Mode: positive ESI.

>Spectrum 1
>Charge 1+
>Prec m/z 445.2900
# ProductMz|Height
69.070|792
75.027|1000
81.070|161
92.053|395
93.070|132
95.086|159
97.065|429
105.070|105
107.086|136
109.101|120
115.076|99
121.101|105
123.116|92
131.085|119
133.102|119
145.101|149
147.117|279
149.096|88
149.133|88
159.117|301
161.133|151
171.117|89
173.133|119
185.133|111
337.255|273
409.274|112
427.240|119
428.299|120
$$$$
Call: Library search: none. No formula scored well. By mass alone: 159.117 C12H15+, 97.065 C6H9O+, 69.070 C5H9+. Retention time: 4.7 min.

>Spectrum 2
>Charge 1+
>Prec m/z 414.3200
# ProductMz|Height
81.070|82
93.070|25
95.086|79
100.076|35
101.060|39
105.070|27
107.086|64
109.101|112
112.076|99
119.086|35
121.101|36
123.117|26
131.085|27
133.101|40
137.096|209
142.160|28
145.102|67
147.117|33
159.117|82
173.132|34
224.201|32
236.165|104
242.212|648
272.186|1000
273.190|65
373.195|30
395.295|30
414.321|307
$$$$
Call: Ion formula probably C23H44NO5+. A better scan would help confirm this. (p = 0.50). Retention time: 4.8 min.
Candidates for C23H43NO5 [M+H]+, with the chance of each: 6% 18-[[(1S)-1-carboxybutyl]amino]-18-oxooctadecanoic acid, CCCC(NC(=O)CCCCCCCCCCCCCCCCC(=O)O)C(=O)O | 5% CC(C)C(NC(=O)CCCCCCCCCCCCCCCCC(=O)O)C(=O)O (in silico) | 89% none of these

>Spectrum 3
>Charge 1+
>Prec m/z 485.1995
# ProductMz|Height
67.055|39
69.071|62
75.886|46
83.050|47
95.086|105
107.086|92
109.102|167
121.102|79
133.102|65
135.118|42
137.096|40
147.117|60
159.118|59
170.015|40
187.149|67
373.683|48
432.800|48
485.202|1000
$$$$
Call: Ion formula probably C21H34NaO11+. This ion alone may not settle the call. (p = 0.73). Retention time: 4.8 min.

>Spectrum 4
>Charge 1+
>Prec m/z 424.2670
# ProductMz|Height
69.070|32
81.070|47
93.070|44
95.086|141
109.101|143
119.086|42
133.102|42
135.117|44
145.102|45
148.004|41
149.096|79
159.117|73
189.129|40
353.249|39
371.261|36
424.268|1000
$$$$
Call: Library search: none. Ranked ion formulas (unconfirmed): C27H38NOS+ (score 0.44, explains 83%). By mass alone: 149.096 C10H13O+, 109.101 C8H13+, 95.086 C7H11+. Retention time: 4.8 min.

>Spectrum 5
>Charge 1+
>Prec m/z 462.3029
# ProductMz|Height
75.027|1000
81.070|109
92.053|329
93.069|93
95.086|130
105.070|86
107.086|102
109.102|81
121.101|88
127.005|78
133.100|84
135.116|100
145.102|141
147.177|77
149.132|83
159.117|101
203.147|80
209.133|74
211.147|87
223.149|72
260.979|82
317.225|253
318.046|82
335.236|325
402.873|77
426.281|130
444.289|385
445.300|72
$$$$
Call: Ion formula probably C27H44NO3S+. (p = 0.59). Retention time: 4.8 min.
Candidates for C27H43NO3S [M+H]+, with the chance of each: 18% CSCCNC(=O)CCC(C)C1CCC2C3C(=O)CC4CC(=O)CCC4(C)C3CCC12C (in silico) | 82% none of these

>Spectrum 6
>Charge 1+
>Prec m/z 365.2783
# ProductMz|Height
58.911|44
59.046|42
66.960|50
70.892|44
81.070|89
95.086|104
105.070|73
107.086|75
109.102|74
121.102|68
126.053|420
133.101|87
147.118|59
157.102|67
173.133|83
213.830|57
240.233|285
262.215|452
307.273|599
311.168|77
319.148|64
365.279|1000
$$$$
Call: Peaks explained: 307.273 C17H36N2NaO+, 262.215 C15H29NNaO+, 126.053 C4H9NNaO2+. Likely Lauramidopropyl betaine, CCCCCCCCCCCC(=O)NCCC[N+](C)(C)CC(=O)[O-] or a close isomer (C19H38N2O3, [M+Na]+). Likely class: Carboxylic acids and derivatives. (p = 0.89). Retention time: 4.9 min.
Candidates for C19H38N2O3 [M+Na]+, with the chance of each: 89% Lauramidopropyl betaine, CCCCCCCCCCCC(=O)NCCC[N+](C)(C)CC(=O)[O-] | 11% none of these

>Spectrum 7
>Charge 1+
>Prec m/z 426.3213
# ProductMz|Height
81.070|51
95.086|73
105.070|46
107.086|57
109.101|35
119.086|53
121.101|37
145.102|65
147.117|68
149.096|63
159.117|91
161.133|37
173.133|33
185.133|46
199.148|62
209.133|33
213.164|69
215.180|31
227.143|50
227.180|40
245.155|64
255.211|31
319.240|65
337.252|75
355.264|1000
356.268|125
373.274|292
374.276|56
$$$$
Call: Likely Muricholic acid, CC(CCC(=O)O)C1CCC2C3C(O)C(O)C4CC(O)CCC4(C)C3CCC12C (C24H40O5, [M+NH4]+). Likely class: Steroids and steroid derivatives. (p = 0.71). Retention time: 4.9 min.
Candidates for C24H40O5 [M+NH4]+, with the chance of each: 71% Muricholic acid, CC(CCC(=O)O)C1CCC2C3C(O)C(O)C4CC(O)CCC4(C)C3CCC12C | 5% CC(CCC(=O)O)C1CCC2C3C(O)CC4CC(O)CCC4(C)C3C(O)CC12C | 24% none of these

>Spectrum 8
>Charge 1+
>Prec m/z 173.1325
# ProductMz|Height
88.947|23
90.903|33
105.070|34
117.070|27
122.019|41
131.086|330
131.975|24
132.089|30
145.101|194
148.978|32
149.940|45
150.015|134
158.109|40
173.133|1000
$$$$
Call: The ion is C13H17+. A better scan would help confirm this. (p = 0.98). Retention time: 4.9 min.
Candidates, with the chance of each: 16% 1,4,4-trimethyl-2,3-dihydronaphthalen-1-ol, CC1(C)CCC(C)(O)c2ccccc21 as [M+H-H2O]+ | 5% 1,1,6-Trimethyl-1,2-dihydronaphthalene, Cc1ccc2c(c1)C=CCC2(C)C as [M+H]+ | 4% 2-(5,6,7,8-tetrahydronaphthalen-2-yl)propan-2-ol, CC(C)(O)c1ccc2c(c1)CCCC2 as [M+H-H2O]+ | 75% none of these

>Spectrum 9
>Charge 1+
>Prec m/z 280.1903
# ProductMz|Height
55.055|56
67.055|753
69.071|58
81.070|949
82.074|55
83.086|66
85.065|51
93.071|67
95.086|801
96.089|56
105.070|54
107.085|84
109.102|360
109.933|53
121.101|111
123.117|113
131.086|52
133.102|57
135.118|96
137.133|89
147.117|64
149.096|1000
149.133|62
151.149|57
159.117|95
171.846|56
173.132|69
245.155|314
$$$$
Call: Fragments: 245.155 C16H21O2+, 149.096 C10H13O+, 109.102 C8H13+, 95.086 C7H11+, 81.070 C6H9+, 67.055 C5H7+. Likely formula C16H22O3 ([M+NH4]+, ion C16H26NO3+). (p = 0.72). Retention time: 5.0 min.

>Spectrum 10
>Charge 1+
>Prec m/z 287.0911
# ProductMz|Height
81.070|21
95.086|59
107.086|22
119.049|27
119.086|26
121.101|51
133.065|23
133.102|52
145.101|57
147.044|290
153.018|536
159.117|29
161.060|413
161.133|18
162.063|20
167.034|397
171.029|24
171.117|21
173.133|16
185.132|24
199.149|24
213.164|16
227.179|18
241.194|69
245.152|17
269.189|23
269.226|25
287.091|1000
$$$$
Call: Tentatively Sakuranetin, COc1cc(O)c2c(c1)OC(c1ccc(O)cc1)CC2=O or a related isomer (C16H14O5, [M+H]+). A better scan would help confirm this. (p = 0.59). Retention time: 5.0 min.
Candidates for C16H14O5 [M+H]+, with the chance of each: 37% Sakuranetin, COc1cc(O)c2c(c1)OC(c1ccc(O)cc1)CC2=O | 9% Helichrysetin, COc1cc(O)cc(O)c1C(=O)C=Cc1ccc(O)cc1 | 7% COc1cc(O)cc2c1OC(c1ccc(O)cc1)CC2=O | 6% COc1cc(O)cc2c1C(=O)CC(c1ccc(O)cc1)O2 | 4% Poriol, Cc1c(O)cc2c(c1O)C(=O)CC(c1ccc(O)cc1)O2 | 37% none of these

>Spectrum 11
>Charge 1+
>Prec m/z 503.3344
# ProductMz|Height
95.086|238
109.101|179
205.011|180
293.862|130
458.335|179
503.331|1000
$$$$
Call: Fragment formulas: 205.011 C8H6NaO5+, 109.101 C8H13+, 95.086 C7H11+. Ion formula probably C28H48NaO6+. (p = 0.65). Retention time: 5.1 min.

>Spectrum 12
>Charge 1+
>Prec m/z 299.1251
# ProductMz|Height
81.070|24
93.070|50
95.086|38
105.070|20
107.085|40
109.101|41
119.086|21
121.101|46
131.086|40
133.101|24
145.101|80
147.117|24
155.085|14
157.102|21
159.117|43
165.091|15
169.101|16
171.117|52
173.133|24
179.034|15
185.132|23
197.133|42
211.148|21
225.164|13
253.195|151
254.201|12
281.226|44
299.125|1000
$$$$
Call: The ion is C16H20NaO4+. This ion alone may not settle the call. (p = 0.96). Retention time: 5.1 min.

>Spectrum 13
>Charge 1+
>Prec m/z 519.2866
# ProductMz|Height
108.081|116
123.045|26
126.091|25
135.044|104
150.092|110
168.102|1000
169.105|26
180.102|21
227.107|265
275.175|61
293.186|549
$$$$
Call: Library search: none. Ranked ion formulas (unconfirmed): C31H39N2O5+ (score 0.08, explains 86%). By mass alone: 150.092 C9H12NO+, 108.081 C7H10N+. Retention time: 5.2 min.

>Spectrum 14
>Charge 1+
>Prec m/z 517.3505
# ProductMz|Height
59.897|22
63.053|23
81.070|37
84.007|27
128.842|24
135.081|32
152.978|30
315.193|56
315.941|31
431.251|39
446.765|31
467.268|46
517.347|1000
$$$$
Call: Ion formula probably C26H49N2O8+. A better scan would help confirm this. Retention time: 5.2 min.

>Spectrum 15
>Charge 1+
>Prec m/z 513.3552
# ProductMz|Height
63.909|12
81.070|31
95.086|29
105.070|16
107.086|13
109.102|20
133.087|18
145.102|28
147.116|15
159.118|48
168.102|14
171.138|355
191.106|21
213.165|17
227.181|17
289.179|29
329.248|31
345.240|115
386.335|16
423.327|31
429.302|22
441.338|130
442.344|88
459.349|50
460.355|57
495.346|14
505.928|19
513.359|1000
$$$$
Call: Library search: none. Ranked ion formulas (unconfirmed): C30H50NaO5+ (score 0.24, explains 87%). By mass alone: 171.138 C10H19O2+, 159.118 C12H15+, 81.070 C6H9+. Retention time: 5.2 min.

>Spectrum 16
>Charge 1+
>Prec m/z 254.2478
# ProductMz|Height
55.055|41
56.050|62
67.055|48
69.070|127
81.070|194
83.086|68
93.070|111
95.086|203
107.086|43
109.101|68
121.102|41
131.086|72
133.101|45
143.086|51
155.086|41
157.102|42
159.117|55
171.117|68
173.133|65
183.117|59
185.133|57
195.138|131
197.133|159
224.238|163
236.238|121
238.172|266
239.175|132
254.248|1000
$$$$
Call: The ion is C16H32NO+. Retention time: 5.2 min.

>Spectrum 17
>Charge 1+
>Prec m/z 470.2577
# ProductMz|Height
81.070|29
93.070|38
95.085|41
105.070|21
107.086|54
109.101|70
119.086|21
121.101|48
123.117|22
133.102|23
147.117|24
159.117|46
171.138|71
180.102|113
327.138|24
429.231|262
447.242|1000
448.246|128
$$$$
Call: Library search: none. No formula scored well. By mass alone: 171.138 C10H19O2+, 109.101 C8H13+, 107.086 C8H11+. Retention time: 5.3 min.

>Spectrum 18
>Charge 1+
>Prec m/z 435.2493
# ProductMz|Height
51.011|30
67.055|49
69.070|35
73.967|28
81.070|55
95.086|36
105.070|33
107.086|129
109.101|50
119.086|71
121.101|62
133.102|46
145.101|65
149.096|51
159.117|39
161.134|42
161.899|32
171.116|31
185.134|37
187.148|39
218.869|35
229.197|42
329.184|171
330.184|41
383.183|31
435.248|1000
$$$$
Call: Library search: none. No formula scored well. By mass alone: 145.101 C11H13+, 119.086 C9H11+, 107.086 C8H11+. Retention time: 5.3 min.

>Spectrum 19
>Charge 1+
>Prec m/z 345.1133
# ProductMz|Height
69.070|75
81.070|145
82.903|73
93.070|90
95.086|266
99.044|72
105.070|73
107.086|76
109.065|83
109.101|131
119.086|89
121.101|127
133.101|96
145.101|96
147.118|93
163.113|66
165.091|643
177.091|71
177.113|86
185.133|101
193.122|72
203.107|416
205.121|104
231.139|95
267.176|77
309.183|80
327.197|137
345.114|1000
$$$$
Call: Ion formula probably C17H22NaO4S+. This ion alone may not settle the call. (p = 0.70). Retention time: 5.3 min.

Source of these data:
Species: Rattus norvegicus
Instrument: Q Exactive
Preparation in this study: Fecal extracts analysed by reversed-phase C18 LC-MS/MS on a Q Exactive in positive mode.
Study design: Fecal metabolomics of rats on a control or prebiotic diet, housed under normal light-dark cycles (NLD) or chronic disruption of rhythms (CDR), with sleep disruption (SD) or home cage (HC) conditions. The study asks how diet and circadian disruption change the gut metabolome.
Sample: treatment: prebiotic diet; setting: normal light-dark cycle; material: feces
Title: ONR Primary - Rat - fecal
